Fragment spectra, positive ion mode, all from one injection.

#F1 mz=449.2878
69.070(108) C5H9+ | 81.070(184) C6H9+ | 93.070(151) C7H9+ | 95.086(160) C7H11+ | 99.081(97) C6H11O+ | 100.076(89) | 107.086(152) C8H11+ | 121.102(182) C9H13+ | 133.102(145) C10H13+ | 135.117(108) C10H15+ | 137.060(96) C8H9O2+ | 147.117(121) C11H15+ | 201.165(90) C15H21+ | 215.180(94) C16H23+ | 376.195(129) | 414.301(199) | 431.276(122) C24H40NaO5+ (H2O lost) | 449.287(999) precursor
ID: Best ion formula, uncertain: C24H42NaO6+. A better scan would help confirm this. tR 290 s.

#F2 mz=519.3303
57.070(62) C4H9+ | 67.055(59) C5H7+ | 69.070(83) C5H9+ | 81.070(135) C6H9+ | 91.888(82) | 91.891(64) | 93.070(69) C7H9+ | 95.086(166) C7H11+ | 119.086(61) C9H11+ | 121.101(65) C9H13+ | 126.055(76) | 187.148(72) C14H19+ | 205.159(77) C14H21O+ | 241.144(88) C13H21O4+ | 261.147(117) C14H22NaO3+ | 263.163(127) C14H24NaO3+ | 281.173(112) C14H26NaO4+ | 519.331(999) precursor
ID: Best ion formula, uncertain: C28H48NaO7+. This ion alone may not settle the call. tR 297 s.

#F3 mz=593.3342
89.060(14) | 124.076(110) C7H10NO+ | 180.102(999) C10H14NO2+ | 181.106(99) | 303.171(467) C17H23N2O3+ | 304.174(84) | 343.167(28) | 344.171(27) | 468.250(24)
ID: [M+H]+ of C33H44N4O6; best candidate, uncertain: Urobilinogen, CCC1=C(C)C(Cc2[nH]c(Cc3[nH]c(CC4NC(=O)C(C)=C4CC)c(C)c3CCC(=O)O)c(CCC(=O)O)c2C)NC1=O. Class: Tetrapyrroles and derivatives. tR 297 s.
Structure candidates for C33H44N4O6 [M+H]+, most likely first: Urobilinogen, CCC1=C(C)C(Cc2[nH]c(Cc3[nH]c(CC4NC(=O)C(C)=C4CC)c(C)c3CCC(=O)O)c(CCC(=O)O)c2C)NC1=O, p=65%; CCC1=C(C)C(Cc2[nH]c(Cc3[nH]c(CC4NC(=O)C(CC)=C4C)c(C)c3CCC(=O)O)c(CCC(=O)O)c2C)NC1=O, p=6%; something else, p=29%

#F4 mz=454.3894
69.070(47) C5H9+ | 81.070(73) C6H9+ | 95.086(80) C7H11+ | 109.101(94) C8H13+ | 145.101(49) C11H13+ | 147.117(59) C11H15+ | 159.117(55) C12H15+ | 201.164(51) C15H21+ | 213.164(56) C16H21+ | 215.180(56) C16H23+ | 227.180(64) C17H23+ | 253.195(74) | 255.211(71) | 365.321(999) C27H41+ (H11NO4 lost) | 366.324(320) | 383.331(525) C27H43O+ (H9NO3 lost) | 384.335(162) | 401.342(60) C27H45O2+ (2 H2O + NH3 lost)
ID: [M+NH4]+ of C27H48O4; probably 5beta-cholestane-3alpha,7alpha,12alpha,26-tetrol, CC(CO)CCCC(C)C1CCC2C3C(O)CC4CC(O)CCC4(C)C3CC(O)C12C or a near isomer. Class: Steroids and steroid derivatives. tR 301 s.
Structure candidates for C27H48O4 [M+NH4]+, most likely first: Cholestane-3,7,12,25-tetrol, CC(CCCC(C)(C)O)C1CCC2C3C(O)CC4CC(O)CCC4(C)C3CC(O)C12C, p=11%; 5beta-cholestane-3alpha,7alpha,12alpha,26-tetrol, CC(CO)CCCC(C)C1CCC2C3C(O)CC4CC(O)CCC4(C)C3CC(O)C12C, p=8%; 5beta-cholestane-3alpha,7alpha,12alpha,24-tetrol, CC(C)C(O)CCC(C)C1CCC2C3C(O)CC4CC(O)CCC4(C)C3CC(O)C12C, p=5%; 5beta-Cholestane-3alpha,7alpha,12alpha,23-tetrol, CC(C)CC(O)CC(C)C1CCC2C3C(O)CC4CC(O)CCC4(C)C3CC(O)C12C, p=3%; something else, p=73%

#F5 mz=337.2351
57.070(13) C4H9+ | 62.061(18) | 69.070(13) C5H9+ | 71.086(26) C5H11+ | 81.070(24) C6H9+ | 85.101(13) C6H13+ | 89.060(59) | 95.086(28) C7H11+ | 107.086(18) C8H11+ | 109.102(17) C8H13+ | 121.102(12) C9H13+ | 133.086(29) | 145.102(12) C11H13+ | 195.124(24) | 223.131(66) C11H20NaO3+ | 320.258(17) | 321.263(31) | 337.235(999) precursor
ID: Best ion formula, uncertain: C18H34NaO4+. A better scan would help confirm this. tR 304 s.

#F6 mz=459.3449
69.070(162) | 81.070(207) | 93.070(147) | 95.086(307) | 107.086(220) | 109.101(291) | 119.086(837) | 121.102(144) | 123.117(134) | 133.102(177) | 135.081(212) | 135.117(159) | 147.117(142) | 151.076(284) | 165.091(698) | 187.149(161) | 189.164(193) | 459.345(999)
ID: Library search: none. Candidate ion formulas, none certain: C24H47N2O6+ (score 0.11, explains 100%). Fragments with one fitting formula: 151.076 C9H11O2+, 147.117 C11H15+, 135.117 C10H15+, 135.081 C9H11O+, 133.102 C10H13+, 123.117 C9H15+, 121.102 C9H13+, 119.086 C9H11+, 109.101 C8H13+, 107.086 C8H11+, 95.086 C7H11+, 93.070 C7H9+, 81.070 C6H9+, 69.070 C5H9+. tR 308 s.

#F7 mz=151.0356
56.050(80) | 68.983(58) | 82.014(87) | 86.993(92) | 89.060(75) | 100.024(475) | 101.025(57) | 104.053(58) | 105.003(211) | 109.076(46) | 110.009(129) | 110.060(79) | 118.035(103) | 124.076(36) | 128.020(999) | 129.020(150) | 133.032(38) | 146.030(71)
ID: Probably not a sample metabolite as such: magnesium adduct ion, MgC5H7N2O2+. tR 308 s.

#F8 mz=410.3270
62.060(31) | 81.070(44) C6H9+ | 84.081(999) | 85.029(29) | 85.084(32) | 95.086(41) C7H11+ | 109.101(27) | 129.102(32) | 130.087(116) | 135.117(38) | 147.113(63) | 149.133(27) | 161.133(25) | 215.179(26) | 339.268(31) | 348.326(43) C23H42NO+ (CH2O3 lost) | 357.279(240) C24H37O2+ (2 H2O + NH3 lost) | 358.282(78)
ID: Ion formula C24H44NO4+; adduct and structure open. Class: Steroids and steroid derivatives. A better scan would help confirm this. tR 309 s.

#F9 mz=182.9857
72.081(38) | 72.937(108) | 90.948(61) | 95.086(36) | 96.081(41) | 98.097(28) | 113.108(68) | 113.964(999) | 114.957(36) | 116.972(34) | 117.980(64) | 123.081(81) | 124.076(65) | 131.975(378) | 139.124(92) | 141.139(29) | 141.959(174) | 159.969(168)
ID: Likely inorganic or metal-containing ion. tR 313 s.

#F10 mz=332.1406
57.070(17) C4H9+ | 58.066(19) C3H8N+ | 60.045(18) C2H6NO+ | 74.097(55) C4H12N+ | 81.070(19) C6H9+ | 91.054(18) C7H7+ | 119.086(285) C9H11+ | 121.101(21) C9H13+ | 126.022(27) | 135.044(143) C8H7O2+ | 149.060(26) C9H9O2+ | 212.238(46) | 231.057(28) C12H8FN2O2+ | 245.108(65) | 268.145(23) C16H18N3O+ (CHFO2 lost) | 288.151(173) C16H19FN3O+ (CO2 lost) | 289.155(30) | 332.141(999) precursor
ID: Ion C17H19FN3O3+, likely [M+H]+ of C17H18FN3O3; structure open. Class: Quinolines and derivatives. tR 322 s.

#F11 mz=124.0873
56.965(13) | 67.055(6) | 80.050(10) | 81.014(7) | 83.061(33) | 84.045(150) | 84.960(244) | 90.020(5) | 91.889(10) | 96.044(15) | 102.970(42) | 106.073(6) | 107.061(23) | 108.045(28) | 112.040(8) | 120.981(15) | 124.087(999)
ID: Best ion formula, uncertain: C6H10N3+. This spectrum alone may not be enough to confirm it. tR 325 s.

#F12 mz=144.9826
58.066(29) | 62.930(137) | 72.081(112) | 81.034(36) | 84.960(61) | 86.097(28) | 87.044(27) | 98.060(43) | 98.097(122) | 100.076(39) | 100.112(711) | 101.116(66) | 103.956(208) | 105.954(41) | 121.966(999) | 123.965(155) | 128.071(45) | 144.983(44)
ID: Likely inorganic or metal-containing ion. A better scan would help confirm this. tR 328 s.

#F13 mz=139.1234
56.965(16) | 70.066(55) C4H8N+ (C4H7N lost) | 72.937(18) | 74.097(121) C4H12N+ (C4H3N lost) | 96.081(25) C6H10N+ (C2H5N lost) | 97.076(44) C5H9N2+ (C3H6 lost) | 98.060(25) | 98.097(74) C6H12N+ (C2H3N lost) | 111.092(50) C6H11N2+ (C2H4 lost) | 111.969(13) | 113.964(27) | 116.972(78) | 121.040(28) | 121.065(14) | 122.060(15) | 123.056(17) | 124.112(19) | 139.123(999) precursor
ID: Best ion formula, uncertain: C8H15N2+. This spectrum alone may not be enough to confirm it. tR 330 s.

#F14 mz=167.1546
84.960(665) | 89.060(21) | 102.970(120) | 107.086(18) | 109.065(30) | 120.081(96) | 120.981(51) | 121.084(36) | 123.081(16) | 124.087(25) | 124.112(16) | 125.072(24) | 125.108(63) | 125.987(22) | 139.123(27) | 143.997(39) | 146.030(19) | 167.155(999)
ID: Best ion formula, uncertain: C10H19N2+. This spectrum alone may not be enough to confirm it. tR 337 s.

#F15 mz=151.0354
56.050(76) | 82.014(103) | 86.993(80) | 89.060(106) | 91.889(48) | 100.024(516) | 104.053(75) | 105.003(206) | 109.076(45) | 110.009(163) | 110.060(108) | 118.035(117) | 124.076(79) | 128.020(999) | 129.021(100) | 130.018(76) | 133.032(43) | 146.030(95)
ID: Probably not a sample metabolite as such: magnesium adduct ion, MgC5H7N2O2+. tR 341 s.

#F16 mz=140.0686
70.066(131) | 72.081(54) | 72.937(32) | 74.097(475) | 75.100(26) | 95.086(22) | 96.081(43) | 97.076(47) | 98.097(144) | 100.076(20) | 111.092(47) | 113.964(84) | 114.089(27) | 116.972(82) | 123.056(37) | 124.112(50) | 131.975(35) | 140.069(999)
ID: Best ion formula, uncertain: C5H11NNaO2+. This spectrum alone may not be enough to confirm it. tR 345 s.

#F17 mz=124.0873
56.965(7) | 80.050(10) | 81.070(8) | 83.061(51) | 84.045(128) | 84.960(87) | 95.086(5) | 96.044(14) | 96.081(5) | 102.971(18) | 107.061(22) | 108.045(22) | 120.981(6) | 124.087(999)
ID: Best ion formula, uncertain: C6H10N3+. This spectrum alone may not be enough to confirm it. tR 351 s.

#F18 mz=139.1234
56.965(12) | 70.065(57) C4H8N+ (C4H7N lost) | 72.081(12) C4H10N+ (C4H5N lost) | 74.097(151) C4H12N+ (C4H3N lost) | 84.081(14) C5H10N+ (C3H5N lost) | 95.061(11) C5H7N2+ (C3H8 lost) | 96.081(28) C6H10N+ (C2H5N lost) | 97.076(41) C5H9N2+ (C3H6 lost) | 98.097(87) C6H12N+ (C2H3N lost) | 98.961(13) | 111.092(59) C6H11N2+ (C2H4 lost) | 113.964(29) | 116.972(119) | 121.040(28) | 121.065(20) | 123.056(17) | 124.112(19) | 139.123(999) precursor
ID: Best ion formula, uncertain: C8H15N2+. A better scan would help confirm this. tR 352 s.

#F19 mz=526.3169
57.070(160) C4H9+ | 60.045(115) C2H6NO+ | 71.086(144) C5H11+ | 85.101(100) C6H13+ | 86.097(139) C5H12N+ | 88.039(757) C3H6NO2+ | 95.086(126) C7H11+ | 98.984(120) H4O4P+ | 104.107(674) C5H14NO+ | 105.111(160) | 106.050(348) C3H8NO3+ | 155.011(405) C3H8O5P+ | 184.074(717) C5H15NO4P+ | 185.077(201) | 341.305(999) C21H41O3+ | 342.309(269) | 354.301(85) C21H40NO3+ | 421.272(95) C21H42O6P+
ID: Tentatively the lipid LPS 18:0 (C24H48NO9P, [M+H]+). tR 352 s.

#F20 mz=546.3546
57.070(22) | 60.081(12) | 71.086(24) | 81.070(13) | 85.101(18) | 86.097(152) C5H12N+ | 104.107(999) C5H14NO+ | 105.111(53) | 120.966(14) | 146.982(150) C2H5NaO4P+ | 176.993(14) | 207.999(18) | 341.305(76) C21H41O3+ | 443.254(19) | 461.265(22) | 487.280(183) C23H45NaO7P+ (C3H9N lost) | 488.284(51) | 546.355(40) precursor
ID: Ion C26H54NNaO7P+, likely [M+Na]+ of C26H54NO7P; structure open. Class: Glycerophospholipids. tR 353 s.

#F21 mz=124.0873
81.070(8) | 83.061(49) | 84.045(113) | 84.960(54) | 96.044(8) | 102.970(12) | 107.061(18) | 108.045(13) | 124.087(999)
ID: Best ion formula, uncertain: C6H10N3+. tR 362 s.

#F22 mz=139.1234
70.066(48) C4H8N+ (C4H7N lost) | 72.937(15) | 74.097(194) C4H12N+ (C4H3N lost) | 81.070(18) C6H9+ (C2H6N2 lost) | 96.081(27) C6H10N+ (C2H5N lost) | 97.076(64) C5H9N2+ (C3H6 lost) | 98.060(22) | 98.097(111) C6H12N+ (C2H3N lost) | 98.961(22) | 100.076(15) | 111.092(62) C6H11N2+ (C2H4 lost) | 113.964(21) | 116.972(126) | 121.040(39) | 122.060(13) | 123.056(15) | 124.113(20) | 139.123(999) precursor
ID: Best ion formula, uncertain: C8H15N2+. A better scan would help confirm this. tR 363 s.

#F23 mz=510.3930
57.070(38) | 60.081(37) | 71.086(35) | 75.044(41) C3H7O2+ | 81.070(42) C6H9+ | 86.097(103) C5H12N+ | 88.039(36) | 89.060(40) | 90.977(45) | 91.888(38) | 91.891(44) | 104.107(999) C5H14NO+ | 105.111(71) | 125.000(71) C2H6O4P+ | 155.010(47) C3H8O5P+ | 184.074(106) C5H15NO4P+ | 338.306(72) | 510.393(75) precursor
ID: Ion C26H57NO6P+, likely [M+H]+ of C26H56NO6P; structure open. Class: Glycerophospholipids. tR 368 s.

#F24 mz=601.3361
57.070(195) C4H9+ | 59.050(83) C3H7O+ | 71.086(167) C5H11+ | 89.060(89) C4H9O2+ | 91.890(69) | 95.086(181) C7H11+ | 97.101(81) C7H13+ | 98.984(144) H4O4P+ | 104.107(67) | 109.029(68) C6H5O2+ | 109.101(81) C8H13+ | 155.011(394) C3H8O5P+ | 186.930(73) | 205.058(74) | 332.095(77) | 341.305(999) C21H41O3+ | 342.309(304) | 588.755(75)
ID: Tentatively the lipid LPI 18:0 (C27H53O12P, [M+H]+). tR 368 s.

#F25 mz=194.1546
58.066(86) C3H8N+ | 60.045(62) C2H6NO+ | 89.060(390) | 93.070(123) C7H9+ | 107.086(78) C8H11+ (C4H9NO lost) | 113.964(45) | 124.087(57) | 125.964(76) | 133.086(84) | 135.044(174) | 135.117(999) C10H15+ (C2H5NO lost) | 136.121(92) | 137.096(61) C9H13O+ (C3H7N lost) | 149.060(74) | 149.962(59) | 154.123(262) C9H16NO+ (C3H4 lost) | 172.978(44) | 194.155(310) precursor
ID: Best ion formula, uncertain: C12H20NO+. This spectrum alone may not be enough to confirm it. tR 368 s.

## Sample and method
Source: Homo sapiens
Mass spectrometer: Q Exactive
Preparation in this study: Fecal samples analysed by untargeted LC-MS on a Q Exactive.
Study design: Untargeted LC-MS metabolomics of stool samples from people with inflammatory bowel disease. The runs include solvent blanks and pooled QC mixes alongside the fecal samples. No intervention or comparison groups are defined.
Clinical group: inflammatory bowel disease
Material: feces
Data set: IBD Stool Samples Metabolomics
